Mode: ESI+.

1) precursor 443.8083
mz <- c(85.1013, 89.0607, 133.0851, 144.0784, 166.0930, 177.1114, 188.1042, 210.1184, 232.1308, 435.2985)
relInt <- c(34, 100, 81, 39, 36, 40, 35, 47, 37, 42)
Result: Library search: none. No confident formula. By mass alone: 85.1013 C6H13+. Elutes at 390 s.

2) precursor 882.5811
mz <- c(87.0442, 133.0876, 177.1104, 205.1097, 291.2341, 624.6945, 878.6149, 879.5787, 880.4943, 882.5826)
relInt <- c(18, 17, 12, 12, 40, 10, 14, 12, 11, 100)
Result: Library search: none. No confident formula. By mass alone: 87.0442 C4H7O2+. Elutes at 402 s.

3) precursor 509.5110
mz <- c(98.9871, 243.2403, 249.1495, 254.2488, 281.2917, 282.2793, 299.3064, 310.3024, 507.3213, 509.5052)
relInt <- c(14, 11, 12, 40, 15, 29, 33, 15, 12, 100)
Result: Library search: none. No confident formula. Elutes at 583 s.

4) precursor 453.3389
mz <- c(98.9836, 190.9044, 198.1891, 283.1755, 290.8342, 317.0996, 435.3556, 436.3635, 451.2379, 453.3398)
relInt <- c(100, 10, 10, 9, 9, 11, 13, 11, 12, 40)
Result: Best ion formula, uncertain: C30H45O3+. A better scan would help confirm this. Some main peaks are unassigned, so the spectrum may be mixed. Elutes at 539 s.

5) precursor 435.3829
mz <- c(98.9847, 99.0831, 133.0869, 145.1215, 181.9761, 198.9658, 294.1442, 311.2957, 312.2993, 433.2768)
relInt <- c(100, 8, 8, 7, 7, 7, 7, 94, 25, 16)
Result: Best ion formula, uncertain: C28H51O3+. Another ion of the same compound would help confirm this. Elutes at 496 s.

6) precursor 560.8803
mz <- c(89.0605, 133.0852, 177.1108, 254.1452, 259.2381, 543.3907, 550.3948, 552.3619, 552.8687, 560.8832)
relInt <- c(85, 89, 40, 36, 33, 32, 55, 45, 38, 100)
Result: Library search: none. No confident formula. By mass alone: 89.0605 C4H9O2+. Elutes at 403 s.

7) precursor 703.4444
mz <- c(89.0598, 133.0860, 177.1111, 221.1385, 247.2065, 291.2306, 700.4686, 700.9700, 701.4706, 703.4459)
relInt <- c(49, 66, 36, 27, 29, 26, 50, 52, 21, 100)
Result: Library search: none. No confident formula. By mass alone: 133.0860 C6H13O3+, 89.0598 C4H9O2+. Elutes at 374 s.

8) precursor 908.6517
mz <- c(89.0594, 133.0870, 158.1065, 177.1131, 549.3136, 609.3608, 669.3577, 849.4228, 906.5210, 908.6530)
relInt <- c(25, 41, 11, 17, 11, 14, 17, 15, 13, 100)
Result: Best ion formula, uncertain: C44H94NO17+. A better scan would help confirm this. Elutes at 389 s.

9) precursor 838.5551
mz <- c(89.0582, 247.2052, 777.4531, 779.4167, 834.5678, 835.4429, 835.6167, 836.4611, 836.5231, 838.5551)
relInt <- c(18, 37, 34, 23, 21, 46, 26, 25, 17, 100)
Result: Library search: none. No confident formula. Elutes at 404 s.

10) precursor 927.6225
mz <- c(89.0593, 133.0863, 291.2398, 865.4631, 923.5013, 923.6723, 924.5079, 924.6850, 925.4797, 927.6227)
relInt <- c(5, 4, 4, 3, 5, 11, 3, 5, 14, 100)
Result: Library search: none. No confident formula. By mass alone: 133.0863 C6H13O3+, 89.0593 C4H9O2+. Elutes at 407 s.

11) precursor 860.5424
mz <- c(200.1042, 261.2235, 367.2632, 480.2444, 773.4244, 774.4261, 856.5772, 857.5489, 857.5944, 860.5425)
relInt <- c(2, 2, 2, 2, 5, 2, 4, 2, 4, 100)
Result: Best ion formula, uncertain: C43H80NaO15+. The selected precursor is its M+1 isotope peak. Elutes at 381 s.

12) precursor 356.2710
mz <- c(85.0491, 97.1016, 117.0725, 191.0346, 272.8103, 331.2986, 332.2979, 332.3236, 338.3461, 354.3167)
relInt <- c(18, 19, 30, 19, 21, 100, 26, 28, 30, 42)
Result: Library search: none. No confident formula. By mass alone: 97.1016 C7H13+. Elutes at 423 s.

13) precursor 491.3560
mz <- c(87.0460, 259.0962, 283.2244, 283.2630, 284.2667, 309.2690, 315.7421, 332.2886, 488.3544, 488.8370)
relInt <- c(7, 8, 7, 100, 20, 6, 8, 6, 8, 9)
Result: [M+H]+ of C26H50O8; a weak lead is CCCCCCCCCCCCCCCC(=O)OCCOCCOCCOCCOCC(=O)O or something close to it. A better scan would help confirm this. Elutes at 453 s.
Possible structures for C26H50O8 [M+H]+ (probability): 0.67 CCCCCCCCCCCCCCCC(=O)OCCOCCOCCOCCOCC(=O)O; 0.33 none of these
Assigned peaks: 283.2630 C18H35O2+; 283.2244 C17H31O3+

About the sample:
Sample origin: Homo sapiens
Acquired on: maXis
Study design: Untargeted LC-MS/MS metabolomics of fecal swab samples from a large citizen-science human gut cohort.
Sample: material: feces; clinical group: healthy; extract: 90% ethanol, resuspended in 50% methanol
Project: AmericanGut3K dataset
Accession: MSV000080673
